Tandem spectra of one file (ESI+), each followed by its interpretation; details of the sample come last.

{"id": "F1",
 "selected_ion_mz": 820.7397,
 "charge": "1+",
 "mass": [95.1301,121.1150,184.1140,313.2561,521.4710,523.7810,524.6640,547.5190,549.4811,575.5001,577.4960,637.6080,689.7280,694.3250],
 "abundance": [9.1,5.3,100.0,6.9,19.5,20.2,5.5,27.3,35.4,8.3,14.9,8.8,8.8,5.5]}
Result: Ion formula probably C51H98NO6+. Much of the strong signal is not assigned to this ion. Observed at 47.8 min.

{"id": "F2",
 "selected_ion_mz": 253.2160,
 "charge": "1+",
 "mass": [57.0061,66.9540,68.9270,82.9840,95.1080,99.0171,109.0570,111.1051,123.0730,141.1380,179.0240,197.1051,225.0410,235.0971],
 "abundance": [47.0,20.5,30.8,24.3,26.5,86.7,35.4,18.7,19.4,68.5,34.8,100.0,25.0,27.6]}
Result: No formula scored well. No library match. Observed at 47.8 min.

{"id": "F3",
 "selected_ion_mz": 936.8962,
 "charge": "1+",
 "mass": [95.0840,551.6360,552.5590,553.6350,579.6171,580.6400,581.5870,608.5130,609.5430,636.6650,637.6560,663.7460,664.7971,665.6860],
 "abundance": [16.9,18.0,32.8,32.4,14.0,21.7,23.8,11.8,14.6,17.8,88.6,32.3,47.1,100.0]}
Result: Ion formula probably C59H118NO6+. Observed at 47.8 min.

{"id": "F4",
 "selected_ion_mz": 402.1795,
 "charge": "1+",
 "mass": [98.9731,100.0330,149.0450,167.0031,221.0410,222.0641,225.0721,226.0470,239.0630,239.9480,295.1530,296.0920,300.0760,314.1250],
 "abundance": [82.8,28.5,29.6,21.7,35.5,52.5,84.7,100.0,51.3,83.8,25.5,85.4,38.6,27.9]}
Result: No formula scored well. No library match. Observed at 47.8 min.

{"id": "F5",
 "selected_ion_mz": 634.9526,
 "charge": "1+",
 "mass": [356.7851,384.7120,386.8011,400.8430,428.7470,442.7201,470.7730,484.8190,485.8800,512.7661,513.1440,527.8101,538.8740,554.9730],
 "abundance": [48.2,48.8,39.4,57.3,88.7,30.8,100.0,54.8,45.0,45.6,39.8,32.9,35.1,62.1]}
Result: Reads as inorganic or metal-containing ion. (p = 0.65). Observed at 47.8 min.

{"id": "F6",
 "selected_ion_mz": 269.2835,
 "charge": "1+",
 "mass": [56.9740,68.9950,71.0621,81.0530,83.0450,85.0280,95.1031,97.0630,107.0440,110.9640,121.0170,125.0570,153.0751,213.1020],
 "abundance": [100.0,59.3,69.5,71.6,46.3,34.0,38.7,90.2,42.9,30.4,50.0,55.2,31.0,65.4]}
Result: No formula scored well. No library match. Observed at 47.8 min.

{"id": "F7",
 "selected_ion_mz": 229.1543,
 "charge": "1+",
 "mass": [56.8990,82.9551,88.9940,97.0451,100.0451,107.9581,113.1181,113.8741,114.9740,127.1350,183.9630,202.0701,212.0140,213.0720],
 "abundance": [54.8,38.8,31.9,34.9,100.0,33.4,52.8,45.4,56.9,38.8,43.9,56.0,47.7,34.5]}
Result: Ion formula probably C11H21N2O3+. This scan alone may not settle the call. Much of the strong signal is not assigned to this ion. Observed at 47.8 min.

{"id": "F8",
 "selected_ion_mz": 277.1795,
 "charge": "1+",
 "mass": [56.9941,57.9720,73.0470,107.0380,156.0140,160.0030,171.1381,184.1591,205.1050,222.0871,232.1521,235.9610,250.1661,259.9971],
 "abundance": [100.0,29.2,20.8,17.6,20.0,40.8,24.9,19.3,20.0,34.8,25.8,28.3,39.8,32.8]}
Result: No formula scored well. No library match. Observed at 47.8 min.

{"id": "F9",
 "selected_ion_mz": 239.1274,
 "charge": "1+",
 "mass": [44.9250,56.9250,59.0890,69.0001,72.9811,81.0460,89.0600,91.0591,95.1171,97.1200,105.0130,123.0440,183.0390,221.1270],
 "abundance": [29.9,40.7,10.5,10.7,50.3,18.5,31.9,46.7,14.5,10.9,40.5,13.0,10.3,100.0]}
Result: No formula scored well. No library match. Observed at 47.8 min.

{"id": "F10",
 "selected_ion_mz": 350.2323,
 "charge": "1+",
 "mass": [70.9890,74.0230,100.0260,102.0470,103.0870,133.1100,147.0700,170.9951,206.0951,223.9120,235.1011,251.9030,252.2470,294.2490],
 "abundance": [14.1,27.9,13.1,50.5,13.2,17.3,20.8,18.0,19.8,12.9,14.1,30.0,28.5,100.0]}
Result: Ion formula probably C20H32NO4+. Much of the strong signal is not assigned to this ion. Observed at 47.8 min.

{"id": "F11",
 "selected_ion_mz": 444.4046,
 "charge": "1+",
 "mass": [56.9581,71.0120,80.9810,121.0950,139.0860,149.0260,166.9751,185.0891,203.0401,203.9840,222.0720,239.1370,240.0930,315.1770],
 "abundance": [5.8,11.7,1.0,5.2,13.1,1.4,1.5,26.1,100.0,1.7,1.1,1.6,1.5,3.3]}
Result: The ion is C26H54NO4+. This scan alone may not settle the call. Much of the strong signal is not assigned to this ion. Observed at 47.8 min.

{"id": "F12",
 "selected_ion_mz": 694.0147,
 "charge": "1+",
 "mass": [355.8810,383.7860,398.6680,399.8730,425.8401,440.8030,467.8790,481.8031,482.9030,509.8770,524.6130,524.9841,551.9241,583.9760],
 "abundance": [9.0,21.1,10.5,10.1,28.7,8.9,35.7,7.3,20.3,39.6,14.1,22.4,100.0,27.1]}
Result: Reads as inorganic or metal-containing ion. (p = 0.65). Observed at 47.8 min.

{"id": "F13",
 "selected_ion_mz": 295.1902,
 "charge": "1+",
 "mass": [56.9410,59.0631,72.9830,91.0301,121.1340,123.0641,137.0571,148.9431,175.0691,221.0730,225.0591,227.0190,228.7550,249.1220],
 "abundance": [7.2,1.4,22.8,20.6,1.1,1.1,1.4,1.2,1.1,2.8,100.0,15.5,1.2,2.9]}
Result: Ion formula probably C17H27O4+. Another ion of the same compound would help confirm this. Much of the strong signal is not assigned to this ion. Observed at 47.8 min.

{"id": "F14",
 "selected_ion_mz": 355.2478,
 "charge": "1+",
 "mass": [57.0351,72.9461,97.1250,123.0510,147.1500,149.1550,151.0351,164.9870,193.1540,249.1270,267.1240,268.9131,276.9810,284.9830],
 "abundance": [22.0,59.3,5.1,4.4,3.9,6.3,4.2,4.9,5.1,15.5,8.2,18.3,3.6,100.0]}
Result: Ion formula probably C20H35O5+. Another ion of the same compound would help confirm this. Much of the strong signal is not assigned to this ion. Observed at 47.8 min.

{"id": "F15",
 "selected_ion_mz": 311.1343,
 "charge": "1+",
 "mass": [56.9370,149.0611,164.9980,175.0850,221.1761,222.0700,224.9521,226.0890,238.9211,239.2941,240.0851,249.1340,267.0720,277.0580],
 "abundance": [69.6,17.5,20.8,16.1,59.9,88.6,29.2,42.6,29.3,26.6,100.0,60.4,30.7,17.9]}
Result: Reads as siloxane background ion. This scan alone may not settle the call. (p = 0.93). Observed at 47.9 min.

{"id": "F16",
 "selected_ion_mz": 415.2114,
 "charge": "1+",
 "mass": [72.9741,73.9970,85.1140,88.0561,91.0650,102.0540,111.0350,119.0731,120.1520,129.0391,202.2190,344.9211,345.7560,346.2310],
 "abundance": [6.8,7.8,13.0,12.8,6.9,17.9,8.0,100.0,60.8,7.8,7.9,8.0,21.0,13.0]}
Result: Ion formula probably C24H31O6+. This scan alone may not settle the call. Much of the strong signal is not assigned to this ion. Observed at 47.9 min.

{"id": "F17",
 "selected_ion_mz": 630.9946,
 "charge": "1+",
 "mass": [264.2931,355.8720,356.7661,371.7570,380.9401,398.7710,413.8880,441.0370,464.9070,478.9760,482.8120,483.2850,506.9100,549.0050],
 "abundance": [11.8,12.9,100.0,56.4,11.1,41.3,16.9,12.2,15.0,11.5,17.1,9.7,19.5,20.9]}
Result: Reads as inorganic or metal-containing ion. (p = 0.65). Observed at 47.9 min.

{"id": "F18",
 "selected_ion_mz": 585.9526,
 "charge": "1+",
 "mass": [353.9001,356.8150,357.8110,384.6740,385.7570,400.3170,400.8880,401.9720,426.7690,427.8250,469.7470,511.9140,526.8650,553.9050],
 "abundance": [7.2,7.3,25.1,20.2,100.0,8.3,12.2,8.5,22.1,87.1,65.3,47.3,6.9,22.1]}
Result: Reads as inorganic or metal-containing ion. (p = 0.65). Observed at 47.9 min.

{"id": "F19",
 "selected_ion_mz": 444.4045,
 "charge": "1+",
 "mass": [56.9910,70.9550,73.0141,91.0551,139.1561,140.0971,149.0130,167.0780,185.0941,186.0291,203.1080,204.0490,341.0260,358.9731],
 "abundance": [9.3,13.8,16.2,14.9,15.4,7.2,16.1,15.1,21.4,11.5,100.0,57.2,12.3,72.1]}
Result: Ion formula probably C26H54NO4+. Much of the strong signal is not assigned to this ion. Observed at 47.9 min.

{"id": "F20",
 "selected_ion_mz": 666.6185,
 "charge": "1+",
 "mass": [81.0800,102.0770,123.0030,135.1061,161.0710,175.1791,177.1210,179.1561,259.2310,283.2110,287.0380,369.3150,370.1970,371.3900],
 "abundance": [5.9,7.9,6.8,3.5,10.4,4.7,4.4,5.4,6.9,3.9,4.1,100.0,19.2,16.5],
 "label": ["","","","","","","","","","","","C26H41O+","",""]}
Result: C45H80NO2+; most likely C45H76O2 as [M+NH4]+. No structure assigned. This scan alone may not settle the call. (p = 0.92). Observed at 47.9 min.

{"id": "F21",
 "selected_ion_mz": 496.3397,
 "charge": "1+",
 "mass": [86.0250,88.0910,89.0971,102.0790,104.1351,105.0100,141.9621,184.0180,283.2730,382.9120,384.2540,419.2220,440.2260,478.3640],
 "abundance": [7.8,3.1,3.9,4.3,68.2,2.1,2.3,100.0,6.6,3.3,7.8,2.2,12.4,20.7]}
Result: The ion is C24H51NO7P+. This scan alone may not settle the call. Much of the strong signal is not assigned to this ion. Observed at 47.9 min.

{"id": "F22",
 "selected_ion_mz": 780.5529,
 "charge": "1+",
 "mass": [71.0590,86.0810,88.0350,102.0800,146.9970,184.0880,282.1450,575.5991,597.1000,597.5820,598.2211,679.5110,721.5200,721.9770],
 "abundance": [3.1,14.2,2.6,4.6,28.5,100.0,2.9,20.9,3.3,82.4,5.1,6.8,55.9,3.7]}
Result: A weak lead: PC 36:5, C44H79NO8P, [M]+. (p = 0.52). Observed at 47.9 min.

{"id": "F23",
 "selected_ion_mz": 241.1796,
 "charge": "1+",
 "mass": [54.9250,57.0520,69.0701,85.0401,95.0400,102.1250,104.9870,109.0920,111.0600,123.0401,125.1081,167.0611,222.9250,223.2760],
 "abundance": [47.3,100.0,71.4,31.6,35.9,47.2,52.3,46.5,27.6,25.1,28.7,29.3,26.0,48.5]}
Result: No formula scored well. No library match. Observed at 47.9 min.

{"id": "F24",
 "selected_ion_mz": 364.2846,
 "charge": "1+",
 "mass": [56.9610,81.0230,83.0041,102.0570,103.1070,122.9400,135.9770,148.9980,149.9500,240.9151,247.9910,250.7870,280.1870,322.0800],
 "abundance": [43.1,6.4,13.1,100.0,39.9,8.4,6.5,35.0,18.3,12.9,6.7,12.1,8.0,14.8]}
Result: Ion formula probably C22H38NO3+. Much of the strong signal is not assigned to this ion. Observed at 47.9 min.

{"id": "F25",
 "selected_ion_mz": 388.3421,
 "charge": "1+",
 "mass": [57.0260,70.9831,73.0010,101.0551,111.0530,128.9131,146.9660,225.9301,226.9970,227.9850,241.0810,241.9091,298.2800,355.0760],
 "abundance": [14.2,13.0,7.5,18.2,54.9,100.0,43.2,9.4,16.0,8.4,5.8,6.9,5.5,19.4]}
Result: Ion formula probably C22H46NO4+. Much of the strong signal is not assigned to this ion. Observed at 47.9 min.

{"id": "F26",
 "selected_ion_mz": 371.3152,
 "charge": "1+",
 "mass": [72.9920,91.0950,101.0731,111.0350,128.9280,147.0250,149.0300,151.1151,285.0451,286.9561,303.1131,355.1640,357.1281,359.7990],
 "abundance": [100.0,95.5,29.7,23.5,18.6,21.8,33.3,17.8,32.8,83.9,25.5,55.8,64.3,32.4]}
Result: No formula scored well. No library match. Observed at 47.9 min.

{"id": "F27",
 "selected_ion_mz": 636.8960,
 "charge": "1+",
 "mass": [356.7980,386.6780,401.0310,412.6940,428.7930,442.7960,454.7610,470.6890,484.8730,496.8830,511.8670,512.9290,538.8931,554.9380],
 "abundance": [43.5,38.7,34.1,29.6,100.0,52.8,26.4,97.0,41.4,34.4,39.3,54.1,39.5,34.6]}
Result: Reads as inorganic or metal-containing ion. (p = 0.65). Observed at 47.9 min.

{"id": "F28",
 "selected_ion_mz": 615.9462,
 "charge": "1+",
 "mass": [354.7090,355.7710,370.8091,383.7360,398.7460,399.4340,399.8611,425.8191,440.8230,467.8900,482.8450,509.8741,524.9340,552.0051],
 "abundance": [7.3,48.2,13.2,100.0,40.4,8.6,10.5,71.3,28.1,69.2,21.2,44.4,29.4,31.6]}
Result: Reads as inorganic or metal-containing ion. (p = 0.65). Observed at 47.9 min.

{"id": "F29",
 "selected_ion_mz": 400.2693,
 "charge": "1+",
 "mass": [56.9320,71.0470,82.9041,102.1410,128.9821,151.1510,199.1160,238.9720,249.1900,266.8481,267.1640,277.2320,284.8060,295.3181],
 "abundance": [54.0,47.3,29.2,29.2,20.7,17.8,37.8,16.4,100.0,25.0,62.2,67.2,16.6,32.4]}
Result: Ion formula probably C21H38NO6+. This scan alone may not settle the call. Much of the strong signal is not assigned to this ion. Observed at 47.9 min.

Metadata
Source: Homo sapiens
Instrument: Orbitrap Eclipse
Method: MS/MS in quadrupole linear ion trap
Material: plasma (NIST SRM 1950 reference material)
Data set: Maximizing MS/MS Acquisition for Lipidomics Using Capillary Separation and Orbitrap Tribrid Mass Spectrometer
Tags: lipidomics, nanoLC, tribrid instrument
